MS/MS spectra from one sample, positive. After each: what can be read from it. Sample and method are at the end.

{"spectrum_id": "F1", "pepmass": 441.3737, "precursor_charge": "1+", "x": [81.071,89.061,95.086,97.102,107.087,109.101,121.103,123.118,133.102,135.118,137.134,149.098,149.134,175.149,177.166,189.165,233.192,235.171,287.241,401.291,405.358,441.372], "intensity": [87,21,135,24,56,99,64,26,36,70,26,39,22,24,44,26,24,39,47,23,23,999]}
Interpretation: The ion is C30H49O2+. A better scan would help confirm this. Retention time: 368 s.

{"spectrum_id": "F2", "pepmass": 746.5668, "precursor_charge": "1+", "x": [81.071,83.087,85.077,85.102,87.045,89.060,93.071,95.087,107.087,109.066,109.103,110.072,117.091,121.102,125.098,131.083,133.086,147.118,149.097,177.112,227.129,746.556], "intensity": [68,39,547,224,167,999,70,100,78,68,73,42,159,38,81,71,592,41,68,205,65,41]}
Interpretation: Tentative composition C41H81NO8P+. A better scan would help confirm this. Confidence 0.67. Retention time: 362 s.
Peak assignments: 85.102 = C6H13+ | 87.045 = C4H7O2+ | 117.091 = C6H13O2+ | 227.129 = C12H19O4+

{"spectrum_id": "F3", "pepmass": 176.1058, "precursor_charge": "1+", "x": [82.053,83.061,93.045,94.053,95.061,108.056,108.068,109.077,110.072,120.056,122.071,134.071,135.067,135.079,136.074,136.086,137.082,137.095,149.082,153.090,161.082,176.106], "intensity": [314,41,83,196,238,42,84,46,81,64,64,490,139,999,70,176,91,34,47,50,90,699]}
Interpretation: Tentative composition C11H14NO+. This spectrum alone may not be enough to confirm it. Retention time: 355 s.

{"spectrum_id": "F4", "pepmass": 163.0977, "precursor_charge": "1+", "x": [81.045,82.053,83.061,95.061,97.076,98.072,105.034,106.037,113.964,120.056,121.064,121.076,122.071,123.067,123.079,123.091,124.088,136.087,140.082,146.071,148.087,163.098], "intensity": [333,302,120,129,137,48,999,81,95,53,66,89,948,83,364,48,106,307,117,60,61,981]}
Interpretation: The ion is C8H11N4+. Confidence 1.00. Retention time: 356 s.
Peak assignments: 81.045 = C4H5N2+ loss of C4H6N2 | 83.061 = C4H7N2+ loss of C4H4N2 | 95.061 = C5H7N2+ loss of C3H4N2 | 97.076 = C5H9N2+ loss of C3H2N2 | 98.072 = C4H8N3+ loss of C4H3N | 120.056 = C6H6N3+ loss of C2H5N | 121.076 = C7H9N2+ loss of CH2N2 | 122.071 = C6H8N3+ loss of C2H3N | 124.088 = C6H10N3+ loss of C2HN | 136.087 = C7H10N3+ loss of HCN | 146.071 = C8H8N3+ loss of NH3 | 163.098 = precursor

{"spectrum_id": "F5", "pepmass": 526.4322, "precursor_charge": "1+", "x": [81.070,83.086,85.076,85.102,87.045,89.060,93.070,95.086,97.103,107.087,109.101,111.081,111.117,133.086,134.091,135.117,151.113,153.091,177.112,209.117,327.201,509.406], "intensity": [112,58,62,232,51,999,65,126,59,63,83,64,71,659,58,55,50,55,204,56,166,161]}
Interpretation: Ion C27H60NO8+, likely [M+NH4]+ of C27H56O8; structure open. Likely class: Organooxygen compounds. A better scan would help confirm this. Confidence 0.83. Retention time: 355 s.
Peak assignments: 81.070 = C6H9+ | 83.086 = C6H11+ | 85.102 = C6H13+ | 93.070 = C7H9+ | 95.086 = C7H11+ | 109.101 = C8H13+ | 111.081 = C7H11O+ | 111.117 = C8H15+ | 135.117 = C10H15+ | 209.117 = C12H17O3+ | 327.201 = C14H31O8+ loss of C13H29N | 509.406 = C27H57O8+ loss of NH3
Possible structures for C27H56O8 [M+NH4]+ (probability): CCCCCCCCCCCCCOCCOCCOCCOCCOCCOCCOCCO 0.30 | CC(C)CCCCCCCCCCOCCOCCOCCOCCOCCOCCOCCO 0.13 | none of these 0.57

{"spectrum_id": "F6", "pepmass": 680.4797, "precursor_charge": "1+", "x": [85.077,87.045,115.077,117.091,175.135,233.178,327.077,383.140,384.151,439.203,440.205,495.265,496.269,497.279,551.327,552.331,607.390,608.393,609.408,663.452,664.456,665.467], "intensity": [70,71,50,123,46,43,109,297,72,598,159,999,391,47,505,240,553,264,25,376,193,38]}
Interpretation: [M+NH4]+ of C42H63O4P, probably Tris(2,4-di-tert-butylphenyl)phosphate, CC(C)(C)c1ccc(OP(=O)(Oc2ccc(C(C)(C)C)cc2C(C)(C)C)Oc2ccc(C(C)(C)C)cc2C(C)(C)C)c(C(C)(C)C)c1. Likely class: Organic phosphoric acids and derivatives. Confidence 0.84. Retention time: 372 s.
Peak assignments: 327.077 = C18H16O4P+ | 383.140 = C22H24O4P+ | 439.203 = C26H32O4P+ | 495.265 = C30H40O4P+ loss of C12H27N | 551.327 = C34H48O4P+ loss of C8H19N | 607.390 = C38H56O4P+ loss of C4H11N | 663.452 = C42H64O4P+ loss of NH3
Possible structures for C42H63O4P [M+NH4]+ (probability): Tris(2,4-di-tert-butylphenyl)phosphate, CC(C)(C)c1ccc(OP(=O)(Oc2ccc(C(C)(C)C)cc2C(C)(C)C)Oc2ccc(C(C)(C)C)cc2C(C)(C)C)c(C(C)(C)C)c1 0.84 | none of these 0.16

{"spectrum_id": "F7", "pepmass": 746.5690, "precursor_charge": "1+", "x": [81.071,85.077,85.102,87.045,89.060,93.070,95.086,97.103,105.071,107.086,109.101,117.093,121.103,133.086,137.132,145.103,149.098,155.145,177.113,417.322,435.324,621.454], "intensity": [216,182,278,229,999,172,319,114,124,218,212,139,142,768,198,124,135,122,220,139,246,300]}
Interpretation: Tentative composition C41H81NO8P+. Likely class: Glycerophospholipids. Confidence 0.73. Retention time: 356 s.
Peak assignments: 87.045 = C4H7O2+ | 93.070 = C7H9+ | 95.086 = C7H11+ | 107.086 = C8H11+ | 109.101 = C8H13+ | 137.132 = C10H17+ | 435.324 = C23H48O5P+
Possible structures for C41H77O8P [M+NH4]+ (probability): CCCCCCCCC=CCCCCCCCC(=O)OCC(COP(=O)(O)OCC)OC(=O)CCCCCCCC=CCCCCCCCC 0.15 | CCCCCCCC=CCCCCCCCC(=O)OCC(COP(=O)(O)OCC)OC(=O)CCCCCCCC=CCCCCCCCCC 0.03 | CCCCCCCC=CCCCCCCCC(=O)OCC(COP(=O)(O)OC)OC(=O)CCCCCCCCCC=CCCCCCCCC 0.03 | none of these 0.79

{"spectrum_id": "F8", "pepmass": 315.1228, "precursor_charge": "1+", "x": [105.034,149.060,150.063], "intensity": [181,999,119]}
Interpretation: [M+H]+ of C18H18O5; best candidate, uncertain: Diethylene glycol dibenzoate, O=C(OCCOCCOC(=O)c1ccccc1)c1ccccc1. Confidence 0.57. Retention time: 371 s.
Peak assignments: 105.034 = C7H5O+ | 149.060 = C9H9O2+ loss of C9H10O3
Possible structures for C18H18O5 [M+H]+ (probability): Diethylene glycol dibenzoate, O=C(OCCOCCOC(=O)c1ccccc1)c1ccccc1 0.57 | none of these 0.43

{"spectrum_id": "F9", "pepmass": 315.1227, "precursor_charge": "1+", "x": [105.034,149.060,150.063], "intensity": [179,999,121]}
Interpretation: [M+H]+ of C18H18O5; best candidate, uncertain: Diethylene glycol dibenzoate, O=C(OCCOCCOC(=O)c1ccccc1)c1ccccc1. Confidence 0.57. Retention time: 359 s.
Peak assignments: 105.034 = C7H5O+ | 149.060 = C9H9O2+ loss of C9H10O3
Possible structures for C18H18O5 [M+H]+ (probability): Diethylene glycol dibenzoate, O=C(OCCOCCOC(=O)c1ccccc1)c1ccccc1 0.57 | none of these 0.43

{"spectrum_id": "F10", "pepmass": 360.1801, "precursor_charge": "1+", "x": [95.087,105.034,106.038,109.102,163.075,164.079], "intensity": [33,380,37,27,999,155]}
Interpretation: Likely Di(propylene glycol) dibenzoate, CC(COCC(C)OC(=O)c1ccccc1)OC(=O)c1ccccc1 or a close isomer (C20H22O5, [M+NH4]+). Likely class: Benzene and substituted derivatives. Confidence 0.83. Retention time: 368 s.
Peak assignments: 105.034 = C7H5O+ | 163.075 = C10H11O2+ loss of C10H15NO3
Possible structures for C20H22O5 [M+NH4]+ (probability): Di(propylene glycol) dibenzoate, CC(COCC(C)OC(=O)c1ccccc1)OC(=O)c1ccccc1 0.31 | 2-(2-benzoyloxypropoxy)propyl benzoate, CC(COC(=O)c1ccccc1)OCC(C)OC(=O)c1ccccc1 0.14 | 2-(1-benzoyloxypropan-2-yloxy)propyl benzoate, CC(COC(=O)c1ccccc1)OC(C)COC(=O)c1ccccc1 0.06 | 3-(3-benzoyloxypropoxy)propyl benzoate, O=C(OCCCOCCCOC(=O)c1ccccc1)c1ccccc1 0.04 | none of these 0.45

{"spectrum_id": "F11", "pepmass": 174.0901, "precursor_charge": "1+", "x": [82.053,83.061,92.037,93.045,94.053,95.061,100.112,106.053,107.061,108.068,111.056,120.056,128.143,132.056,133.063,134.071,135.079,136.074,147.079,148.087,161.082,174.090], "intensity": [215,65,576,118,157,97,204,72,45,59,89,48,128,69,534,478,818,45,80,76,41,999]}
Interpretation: Fragments with one fitting formula: 132.056 C7H6N3+, 120.056 C6H6N3+, 107.061 C6H7N2+. Retention time: 364 s.

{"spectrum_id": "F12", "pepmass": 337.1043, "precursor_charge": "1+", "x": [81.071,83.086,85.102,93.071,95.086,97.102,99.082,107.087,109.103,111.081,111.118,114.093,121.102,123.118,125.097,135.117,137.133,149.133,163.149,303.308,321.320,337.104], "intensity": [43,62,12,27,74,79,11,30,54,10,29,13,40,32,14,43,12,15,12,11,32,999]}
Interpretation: The ion is C18H18NaO5+. Another ion of the same compound would help confirm this. Retention time: 357 s.

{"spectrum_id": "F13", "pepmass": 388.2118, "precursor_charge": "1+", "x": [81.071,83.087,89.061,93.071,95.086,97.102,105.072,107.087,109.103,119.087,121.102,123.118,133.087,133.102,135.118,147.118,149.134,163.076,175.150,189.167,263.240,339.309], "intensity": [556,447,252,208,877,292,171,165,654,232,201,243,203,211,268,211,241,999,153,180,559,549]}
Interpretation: The ion is C22H30NO5+. A better scan would help confirm this. Retention time: 371 s.

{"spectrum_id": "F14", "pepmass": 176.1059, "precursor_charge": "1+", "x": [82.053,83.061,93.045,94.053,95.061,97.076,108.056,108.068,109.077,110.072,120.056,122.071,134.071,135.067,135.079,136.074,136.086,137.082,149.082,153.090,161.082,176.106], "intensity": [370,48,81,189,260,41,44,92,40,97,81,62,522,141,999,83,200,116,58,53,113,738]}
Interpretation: Tentative composition C11H14NO+. This spectrum alone may not be enough to confirm it. Retention time: 364 s.

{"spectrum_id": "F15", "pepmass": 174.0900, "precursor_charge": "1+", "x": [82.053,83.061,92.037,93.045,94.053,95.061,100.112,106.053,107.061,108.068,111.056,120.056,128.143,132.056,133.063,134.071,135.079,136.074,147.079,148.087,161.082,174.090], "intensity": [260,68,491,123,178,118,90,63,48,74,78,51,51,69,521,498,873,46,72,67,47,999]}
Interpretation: Fragments with one fitting formula: 132.056 C7H6N3+, 120.056 C6H6N3+, 107.061 C6H7N2+. Retention time: 373 s.

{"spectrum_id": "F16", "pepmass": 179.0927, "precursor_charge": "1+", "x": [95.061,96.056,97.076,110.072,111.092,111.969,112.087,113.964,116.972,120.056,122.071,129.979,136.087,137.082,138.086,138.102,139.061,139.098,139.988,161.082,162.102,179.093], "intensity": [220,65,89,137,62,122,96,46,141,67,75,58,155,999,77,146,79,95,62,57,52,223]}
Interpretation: Ion C8H11N4O+, likely [M+H]+ of C8H10N4O; structure open. Confidence 0.83. Retention time: 366 s.
Peak assignments: 95.061 = C5H7N2+ loss of C3H4N2O | 96.056 = C4H6N3+ loss of C4H5NO | 97.076 = C5H9N2+ loss of C3H2N2O | 110.072 = C5H8N3+ loss of C3H3NO | 111.092 = C6H11N2+ loss of C2N2O | 112.087 = C5H10N3+ loss of C3HNO | 120.056 = C6H6N3+ loss of C2H5NO | 122.071 = C6H8N3+ loss of C2H3NO | 136.087 = C7H10N3+ loss of HNCO | 137.082 = C6H9N4+ loss of C2H2O | 139.061 = C5H7N4O+ loss of C3H4 | 161.082 = C8H9N4+ loss of H2O | 179.093 = precursor

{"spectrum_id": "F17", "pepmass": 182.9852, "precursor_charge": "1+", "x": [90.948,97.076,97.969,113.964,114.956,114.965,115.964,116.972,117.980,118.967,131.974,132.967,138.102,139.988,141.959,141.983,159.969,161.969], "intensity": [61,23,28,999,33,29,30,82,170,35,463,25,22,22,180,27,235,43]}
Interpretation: Likely inorganic or metal-containing ion. Confidence 0.80. Retention time: 369 s.

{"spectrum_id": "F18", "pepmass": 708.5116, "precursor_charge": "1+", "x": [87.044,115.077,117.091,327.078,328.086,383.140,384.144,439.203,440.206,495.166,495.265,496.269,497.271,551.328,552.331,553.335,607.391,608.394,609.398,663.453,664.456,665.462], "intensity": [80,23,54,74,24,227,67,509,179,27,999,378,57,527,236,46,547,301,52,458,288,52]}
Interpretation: Mass differences fit C2H7N to 663.453. Fragments with one fitting formula: 117.091 C6H13O2+, 87.044 C4H7O2+. Retention time: 371 s.

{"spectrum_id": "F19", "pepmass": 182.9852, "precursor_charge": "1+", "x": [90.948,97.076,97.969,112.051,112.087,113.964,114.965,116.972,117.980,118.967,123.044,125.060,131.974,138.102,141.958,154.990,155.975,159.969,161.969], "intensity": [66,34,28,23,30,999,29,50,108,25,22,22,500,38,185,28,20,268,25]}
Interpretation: Likely inorganic or metal-containing ion. Confidence 0.80. Retention time: 363 s.

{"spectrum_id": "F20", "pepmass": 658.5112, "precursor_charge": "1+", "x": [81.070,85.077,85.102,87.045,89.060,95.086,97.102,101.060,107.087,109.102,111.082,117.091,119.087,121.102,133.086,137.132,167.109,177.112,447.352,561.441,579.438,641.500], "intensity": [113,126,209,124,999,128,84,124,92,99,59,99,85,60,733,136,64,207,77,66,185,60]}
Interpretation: Tentative composition C33H72NO11+. Confidence 0.56. Retention time: 366 s.
Peak assignments: 81.070 = C6H9+ | 85.102 = C6H13+ | 89.060 = C4H9O2+ | 95.086 = C7H11+ | 101.060 = C5H9O2+ | 109.102 = C8H13+ | 117.091 = C6H13O2+ | 137.132 = C10H17+ | 177.112 = C8H17O4+
Possible structures for C33H68O11 [M+NH4]+ (probability): C13-Alcohol-10-ethoxylate, CCCCCCCCCCCCCOCCOCCOCCOCCOCCOCCOCCOCCOCCOCCO 0.25 | CC(C)CCCCCCCCCCOCCOCCOCCOCCOCCOCCOCCOCCOCCOCCO 0.03 | none of these 0.72

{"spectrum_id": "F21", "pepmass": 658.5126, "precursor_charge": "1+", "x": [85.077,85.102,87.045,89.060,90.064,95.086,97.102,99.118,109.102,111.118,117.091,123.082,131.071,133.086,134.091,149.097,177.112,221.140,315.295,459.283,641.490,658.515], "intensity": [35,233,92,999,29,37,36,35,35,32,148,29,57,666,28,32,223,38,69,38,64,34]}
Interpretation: [M+NH4]+ of C33H68O11; a weak lead is C13-Alcohol-10-ethoxylate, CCCCCCCCCCCCCOCCOCCOCCOCCOCCOCCOCCOCCOCCOCCO or something close to it. Likely class: Organooxygen compounds. Confidence 0.52. Retention time: 372 s.
Peak assignments: 85.102 = C6H13+ | 89.060 = C4H9O2+ | 117.091 = C6H13O2+ | 131.071 = C6H11O3+ | 177.112 = C8H17O4+ | 658.515 = precursor
Possible structures for C33H68O11 [M+NH4]+ (probability): C13-Alcohol-10-ethoxylate, CCCCCCCCCCCCCOCCOCCOCCOCCOCCOCCOCCOCCOCCOCCO 0.41 | CC(C)CCCCCCCCCCOCCOCCOCCOCCOCCOCCOCCOCCOCCOCCO 0.05 | none of these 0.54

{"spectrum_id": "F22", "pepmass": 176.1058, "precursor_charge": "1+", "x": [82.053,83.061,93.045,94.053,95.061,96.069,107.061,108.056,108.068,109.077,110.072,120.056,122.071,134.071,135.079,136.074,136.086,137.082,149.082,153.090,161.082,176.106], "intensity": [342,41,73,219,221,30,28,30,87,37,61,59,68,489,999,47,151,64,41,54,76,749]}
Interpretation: Tentative composition C11H14NO+. This spectrum alone may not be enough to confirm it. Retention time: 370 s.

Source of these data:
Source given for the study: drinking fountain
Acquired on: Q Exactive
Preparation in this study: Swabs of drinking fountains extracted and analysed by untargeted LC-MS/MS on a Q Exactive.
Material: drinking fountain swab
Setting: public drinking fountain
Project: Wide MS Course Human Habitat Group 5
